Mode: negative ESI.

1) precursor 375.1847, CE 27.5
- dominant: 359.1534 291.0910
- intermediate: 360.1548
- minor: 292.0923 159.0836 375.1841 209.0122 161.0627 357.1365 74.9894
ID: Ranked ion formulas (unconfirmed): C20H28N2O3P-, score 0.10.

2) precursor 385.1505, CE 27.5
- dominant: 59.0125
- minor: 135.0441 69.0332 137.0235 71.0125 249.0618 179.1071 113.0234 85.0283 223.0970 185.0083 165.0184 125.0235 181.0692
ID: Ranked ion formulas (unconfirmed): C19H21N4O5-, score 0.12.

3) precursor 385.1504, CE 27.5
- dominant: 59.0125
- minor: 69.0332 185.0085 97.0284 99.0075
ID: Ranked ion formulas (unconfirmed): C19H21N4O5-, score 0.12.

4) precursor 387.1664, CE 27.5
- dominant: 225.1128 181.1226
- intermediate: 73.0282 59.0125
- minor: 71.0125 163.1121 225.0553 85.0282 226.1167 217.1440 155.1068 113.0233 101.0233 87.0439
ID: C18H27O9-; most likely C18H28O9 as [M-H]-. No structure assigned.
Peaks: 225.1128 C12H17O4-; 217.1440 C11H21O4-; 181.1226 C11H17O2-; 163.1121 C11H15O-; 155.1068 C9H15O2-

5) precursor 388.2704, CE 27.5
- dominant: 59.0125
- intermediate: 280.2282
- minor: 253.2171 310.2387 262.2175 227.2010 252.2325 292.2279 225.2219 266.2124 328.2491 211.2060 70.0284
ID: Best ion formula, uncertain: C20H38NO6-.

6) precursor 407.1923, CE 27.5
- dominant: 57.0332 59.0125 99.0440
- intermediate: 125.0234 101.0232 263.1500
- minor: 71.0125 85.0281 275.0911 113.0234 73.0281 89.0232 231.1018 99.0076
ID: Best ion formula, uncertain: C18H31O10-. The call may need more than this one scan.

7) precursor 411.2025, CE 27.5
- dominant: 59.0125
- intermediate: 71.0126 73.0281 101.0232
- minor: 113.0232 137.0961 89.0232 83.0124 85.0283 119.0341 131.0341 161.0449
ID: Ranked ion formulas (unconfirmed): C22H27N4O4-, score 0.13.

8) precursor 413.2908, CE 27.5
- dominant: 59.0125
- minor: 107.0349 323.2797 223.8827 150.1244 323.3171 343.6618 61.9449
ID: C23H41O6-; most likely C23H42O6 as [M-H]-. No structure assigned.

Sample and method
Study organism: Dioscorea bulbifera
MS platform: Q Exactive
Dataset: Reference metabolome of Dioscorea bulbifera, several tissues, redundant spectra removed
